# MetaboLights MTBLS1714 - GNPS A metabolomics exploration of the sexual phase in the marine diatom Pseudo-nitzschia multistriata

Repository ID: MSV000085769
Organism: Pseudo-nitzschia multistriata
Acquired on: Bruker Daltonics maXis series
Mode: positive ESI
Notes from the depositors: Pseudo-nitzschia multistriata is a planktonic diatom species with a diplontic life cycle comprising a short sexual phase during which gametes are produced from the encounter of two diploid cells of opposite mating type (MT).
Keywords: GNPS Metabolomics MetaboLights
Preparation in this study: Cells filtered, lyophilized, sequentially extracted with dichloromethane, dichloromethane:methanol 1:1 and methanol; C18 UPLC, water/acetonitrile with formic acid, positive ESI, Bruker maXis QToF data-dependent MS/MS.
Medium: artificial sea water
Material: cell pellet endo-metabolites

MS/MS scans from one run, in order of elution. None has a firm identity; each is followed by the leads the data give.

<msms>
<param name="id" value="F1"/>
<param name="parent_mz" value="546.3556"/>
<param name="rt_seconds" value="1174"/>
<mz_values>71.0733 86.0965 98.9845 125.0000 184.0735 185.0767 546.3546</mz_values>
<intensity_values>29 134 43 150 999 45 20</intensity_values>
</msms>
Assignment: Likely formula C28H52NO7P ([M+H]+, ion C28H53NO7P+). Class: Glycerophospholipids.
Annotated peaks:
86.0965 C5H12N+
98.9845 H4O4P+
125.0000 C2H6O4P+
184.0735 C5H15NO4P+
546.3546 precursor

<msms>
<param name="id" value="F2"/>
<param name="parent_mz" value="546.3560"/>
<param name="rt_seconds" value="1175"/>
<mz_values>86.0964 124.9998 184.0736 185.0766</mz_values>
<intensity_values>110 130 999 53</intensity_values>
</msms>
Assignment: Probably LPC 20:3, C28H52NO7P, as [M+H]+.
Annotated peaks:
86.0964 C5H12N+
124.9998 C2H6O4P+
184.0736 C5H15NO4P+

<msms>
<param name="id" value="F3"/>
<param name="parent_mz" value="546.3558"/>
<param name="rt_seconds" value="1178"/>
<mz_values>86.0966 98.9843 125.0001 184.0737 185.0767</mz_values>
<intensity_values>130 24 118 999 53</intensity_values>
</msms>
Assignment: Probably LPC 20:3, C28H52NO7P, as [M+H]+.
Annotated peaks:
86.0966 C5H12N+
125.0001 C2H6O4P+
184.0737 C5H15NO4P+

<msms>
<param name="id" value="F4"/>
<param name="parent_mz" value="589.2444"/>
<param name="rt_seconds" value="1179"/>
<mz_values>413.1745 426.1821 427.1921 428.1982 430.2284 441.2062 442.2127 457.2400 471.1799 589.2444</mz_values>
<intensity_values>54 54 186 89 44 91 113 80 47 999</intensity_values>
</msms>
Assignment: Neutral losses: C6H10O5 to 427.1921. Tentative formulas, best first: C34H37O9+, score 0.67. If right, neutral C34H36O9, [M+H]+. Under C34H37O9+: peaks explained: 471.1799 C29H27O6+, 457.2400 C30H33O4+, 441.2062 C29H29O4+, 427.1921 C28H27O4+, 413.1745 C27H25O4+.

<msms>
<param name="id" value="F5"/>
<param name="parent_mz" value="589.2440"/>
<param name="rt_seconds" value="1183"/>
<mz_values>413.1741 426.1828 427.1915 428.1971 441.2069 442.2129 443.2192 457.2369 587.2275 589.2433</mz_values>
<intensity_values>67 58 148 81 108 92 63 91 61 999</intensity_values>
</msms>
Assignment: Neutral losses: C6H10O5 to 427.1915.

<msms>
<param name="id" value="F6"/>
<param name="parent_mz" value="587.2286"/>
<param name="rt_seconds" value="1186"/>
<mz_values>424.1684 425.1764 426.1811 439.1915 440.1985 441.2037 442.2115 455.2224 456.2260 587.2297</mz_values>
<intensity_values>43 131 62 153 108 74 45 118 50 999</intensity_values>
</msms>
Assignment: Neutral losses: C6H10O5 to 425.1764.

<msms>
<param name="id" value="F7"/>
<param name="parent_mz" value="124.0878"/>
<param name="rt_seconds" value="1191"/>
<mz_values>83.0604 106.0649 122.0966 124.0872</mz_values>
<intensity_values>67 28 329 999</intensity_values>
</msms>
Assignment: Likely formula C6H9N3 ([M+H]+, ion C6H10N3+).

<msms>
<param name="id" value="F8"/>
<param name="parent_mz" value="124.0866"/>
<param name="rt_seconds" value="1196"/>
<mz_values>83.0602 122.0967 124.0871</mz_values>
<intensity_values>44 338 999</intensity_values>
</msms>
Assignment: Best ion formula, uncertain: C6H10N3+.

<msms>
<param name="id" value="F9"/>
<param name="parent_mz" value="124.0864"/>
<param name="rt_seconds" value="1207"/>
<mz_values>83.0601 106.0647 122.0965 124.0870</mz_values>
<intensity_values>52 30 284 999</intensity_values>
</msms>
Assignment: Best ion formula, uncertain: C6H10N3+. A better scan would help confirm this.

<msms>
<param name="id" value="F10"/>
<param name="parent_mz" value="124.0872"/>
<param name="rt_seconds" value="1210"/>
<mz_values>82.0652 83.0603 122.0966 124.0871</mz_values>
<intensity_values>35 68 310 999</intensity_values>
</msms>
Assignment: Best ion formula, uncertain: C6H10N3+.

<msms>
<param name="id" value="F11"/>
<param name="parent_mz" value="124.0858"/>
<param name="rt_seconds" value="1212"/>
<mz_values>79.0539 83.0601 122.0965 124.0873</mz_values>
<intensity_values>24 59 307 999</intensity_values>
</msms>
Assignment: Likely formula C6H9N3 ([M+H]+, ion C6H10N3+).

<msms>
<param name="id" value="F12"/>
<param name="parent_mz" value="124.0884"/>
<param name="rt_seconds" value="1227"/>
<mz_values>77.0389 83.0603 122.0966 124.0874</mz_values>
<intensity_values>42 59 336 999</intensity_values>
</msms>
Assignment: Best ion formula, uncertain: C6H10N3+.

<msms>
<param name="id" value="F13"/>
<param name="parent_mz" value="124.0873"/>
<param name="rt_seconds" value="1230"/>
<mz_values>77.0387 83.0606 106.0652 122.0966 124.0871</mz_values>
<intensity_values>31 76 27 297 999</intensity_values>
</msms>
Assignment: Best ion formula, uncertain: C6H10N3+.

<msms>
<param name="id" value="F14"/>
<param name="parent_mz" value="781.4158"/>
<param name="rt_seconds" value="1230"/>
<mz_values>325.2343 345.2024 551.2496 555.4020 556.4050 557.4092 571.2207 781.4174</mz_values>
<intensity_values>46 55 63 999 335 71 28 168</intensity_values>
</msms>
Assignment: Best ion formula, uncertain: C44H61O12+. This ion alone may not settle the call.
Annotated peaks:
551.2496 C28H39O11+
555.4020 C35H55O5+
781.4174 precursor

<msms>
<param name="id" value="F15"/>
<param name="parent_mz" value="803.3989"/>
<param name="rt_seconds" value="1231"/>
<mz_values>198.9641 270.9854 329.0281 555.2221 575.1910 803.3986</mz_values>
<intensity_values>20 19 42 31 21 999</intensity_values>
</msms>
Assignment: Best ion formula, uncertain: C44H60NaO12+. A better scan would help confirm this.
Annotated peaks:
575.1910 C30H32NaO10+
803.3986 precursor

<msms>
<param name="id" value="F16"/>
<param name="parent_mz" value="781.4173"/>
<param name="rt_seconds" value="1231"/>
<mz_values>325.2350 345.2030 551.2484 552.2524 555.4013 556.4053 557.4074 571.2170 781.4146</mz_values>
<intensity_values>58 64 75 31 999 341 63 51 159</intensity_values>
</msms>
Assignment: Best ion formula, uncertain: C44H61O12+. This ion alone may not settle the call.
Annotated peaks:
551.2484 C28H39O11+
555.4013 C42H51+
571.2170 C30H35O11+
781.4146 precursor

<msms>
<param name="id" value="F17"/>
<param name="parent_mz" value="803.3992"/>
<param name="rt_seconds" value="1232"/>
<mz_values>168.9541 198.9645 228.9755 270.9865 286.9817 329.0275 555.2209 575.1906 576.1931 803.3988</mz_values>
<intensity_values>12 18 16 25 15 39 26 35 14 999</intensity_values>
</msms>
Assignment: Best ion formula, uncertain: C44H60NaO12+. A better scan would help confirm this.
Annotated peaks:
329.0275 C14H10NaO8+
575.1906 C30H32NaO10+
803.3988 precursor

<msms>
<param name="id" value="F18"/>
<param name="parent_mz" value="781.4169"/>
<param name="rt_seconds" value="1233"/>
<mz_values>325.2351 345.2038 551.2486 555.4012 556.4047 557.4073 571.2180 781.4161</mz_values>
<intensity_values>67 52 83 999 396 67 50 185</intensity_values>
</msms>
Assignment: Best ion formula, uncertain: C44H61O12+. This ion alone may not settle the call.
Annotated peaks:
551.2486 C28H39O11+
555.4012 C42H51+
571.2180 C30H35O11+
781.4161 precursor

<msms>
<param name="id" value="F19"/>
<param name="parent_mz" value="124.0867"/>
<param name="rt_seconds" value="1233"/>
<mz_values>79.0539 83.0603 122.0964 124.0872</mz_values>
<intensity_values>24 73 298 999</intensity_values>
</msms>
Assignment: Likely formula C6H9N3 ([M+H]+, ion C6H10N3+).

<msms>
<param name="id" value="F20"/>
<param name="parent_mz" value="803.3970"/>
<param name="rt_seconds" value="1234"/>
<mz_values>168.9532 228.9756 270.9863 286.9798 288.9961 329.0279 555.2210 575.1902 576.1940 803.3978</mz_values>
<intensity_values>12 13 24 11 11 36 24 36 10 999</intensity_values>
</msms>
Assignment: Best ion formula, uncertain: C44H60NaO12+. A better scan would help confirm this.
Annotated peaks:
288.9961 C11H6NaO8+
575.1902 C30H32NaO10+
803.3978 precursor

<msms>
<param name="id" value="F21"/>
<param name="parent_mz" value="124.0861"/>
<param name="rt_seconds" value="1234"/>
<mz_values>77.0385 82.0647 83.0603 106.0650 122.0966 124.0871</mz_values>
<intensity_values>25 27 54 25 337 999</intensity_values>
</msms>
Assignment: Likely formula C6H9N3 ([M+H]+, ion C6H10N3+).

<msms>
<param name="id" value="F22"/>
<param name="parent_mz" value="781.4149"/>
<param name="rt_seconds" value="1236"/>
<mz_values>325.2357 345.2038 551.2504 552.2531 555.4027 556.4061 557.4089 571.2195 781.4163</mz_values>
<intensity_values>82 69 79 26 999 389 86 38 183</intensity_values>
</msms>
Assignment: Best ion formula, uncertain: C44H61O12+. This ion alone may not settle the call.
Annotated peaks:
551.2504 C28H39O11+
555.4027 C35H55O5+
781.4163 precursor

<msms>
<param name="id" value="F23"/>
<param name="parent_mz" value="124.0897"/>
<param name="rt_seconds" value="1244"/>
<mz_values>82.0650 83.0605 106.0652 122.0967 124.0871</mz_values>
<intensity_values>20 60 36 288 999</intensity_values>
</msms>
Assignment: Best ion formula, uncertain: C6H10N3+.

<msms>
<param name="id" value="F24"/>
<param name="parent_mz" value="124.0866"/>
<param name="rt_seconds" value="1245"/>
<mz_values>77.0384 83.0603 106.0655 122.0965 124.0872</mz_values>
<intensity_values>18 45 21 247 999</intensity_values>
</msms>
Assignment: Likely formula C6H9N3 ([M+H]+, ion C6H10N3+).

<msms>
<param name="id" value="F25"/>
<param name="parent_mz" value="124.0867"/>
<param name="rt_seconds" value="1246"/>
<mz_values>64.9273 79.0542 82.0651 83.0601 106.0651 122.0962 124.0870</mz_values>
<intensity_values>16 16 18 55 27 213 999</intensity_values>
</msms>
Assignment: Best ion formula, uncertain: C6H10N3+.

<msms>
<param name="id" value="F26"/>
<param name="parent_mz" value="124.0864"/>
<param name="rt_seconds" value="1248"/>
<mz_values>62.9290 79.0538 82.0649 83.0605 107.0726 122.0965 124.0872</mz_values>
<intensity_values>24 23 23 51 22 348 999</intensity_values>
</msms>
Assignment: Best ion formula, uncertain: C6H10N3+. A better scan would help confirm this.

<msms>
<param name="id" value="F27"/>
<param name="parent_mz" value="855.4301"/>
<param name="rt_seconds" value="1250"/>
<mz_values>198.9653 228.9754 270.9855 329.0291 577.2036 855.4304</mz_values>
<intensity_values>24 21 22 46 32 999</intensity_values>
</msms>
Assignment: Best ion formula, uncertain: C48H64NaO12+. A better scan would help confirm this.
Annotated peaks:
329.0291 C16H9O8+
577.2036 C30H34NaO10+
855.4304 precursor

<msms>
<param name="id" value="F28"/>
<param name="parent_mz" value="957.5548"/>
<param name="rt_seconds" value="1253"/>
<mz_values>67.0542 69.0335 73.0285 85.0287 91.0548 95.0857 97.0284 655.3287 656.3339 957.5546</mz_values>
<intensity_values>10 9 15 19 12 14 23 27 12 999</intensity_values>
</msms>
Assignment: Fragments with one fitting formula: 95.0857 C7H11+, 91.0548 C7H7+, 85.0287 C4H5O2+, 73.0285 C3H5O2+, 67.0542 C5H7+.

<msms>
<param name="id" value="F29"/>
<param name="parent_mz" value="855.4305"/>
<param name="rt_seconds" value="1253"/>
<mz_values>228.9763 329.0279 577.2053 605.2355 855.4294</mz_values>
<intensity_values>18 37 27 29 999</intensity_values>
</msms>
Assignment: Best ion formula, uncertain: C48H64NaO12+.

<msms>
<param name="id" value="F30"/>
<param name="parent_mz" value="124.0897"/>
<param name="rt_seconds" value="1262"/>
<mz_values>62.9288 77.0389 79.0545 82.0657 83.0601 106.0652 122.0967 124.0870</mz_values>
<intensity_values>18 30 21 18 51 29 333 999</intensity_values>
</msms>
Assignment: Fragments with one fitting formula: 79.0545 C6H7+.

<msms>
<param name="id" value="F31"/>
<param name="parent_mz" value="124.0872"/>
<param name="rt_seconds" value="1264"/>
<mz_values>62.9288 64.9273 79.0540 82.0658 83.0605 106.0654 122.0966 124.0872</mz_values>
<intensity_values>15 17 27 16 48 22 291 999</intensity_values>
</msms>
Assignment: Best ion formula, uncertain: C6H10N3+.

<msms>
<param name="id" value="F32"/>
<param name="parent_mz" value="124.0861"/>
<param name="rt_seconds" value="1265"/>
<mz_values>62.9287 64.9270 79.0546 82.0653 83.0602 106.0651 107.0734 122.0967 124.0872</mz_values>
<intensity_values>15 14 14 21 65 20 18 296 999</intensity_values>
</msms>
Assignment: Fragments with one fitting formula: 83.0602 C4H7N2+, 82.0653 C5H8N+.

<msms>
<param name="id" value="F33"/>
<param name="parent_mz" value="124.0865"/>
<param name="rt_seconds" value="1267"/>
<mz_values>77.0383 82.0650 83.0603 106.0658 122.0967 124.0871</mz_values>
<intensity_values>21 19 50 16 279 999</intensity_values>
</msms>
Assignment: Likely formula C6H9N3 ([M+H]+, ion C6H10N3+).

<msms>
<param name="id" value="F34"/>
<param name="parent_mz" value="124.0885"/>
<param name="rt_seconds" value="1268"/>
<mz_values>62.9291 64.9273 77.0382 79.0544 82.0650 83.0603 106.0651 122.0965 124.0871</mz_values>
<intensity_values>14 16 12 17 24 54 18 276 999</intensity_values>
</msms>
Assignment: Fragments with one fitting formula: 83.0603 C4H7N2+, 82.0650 C5H8N+, 79.0544 C6H7+.
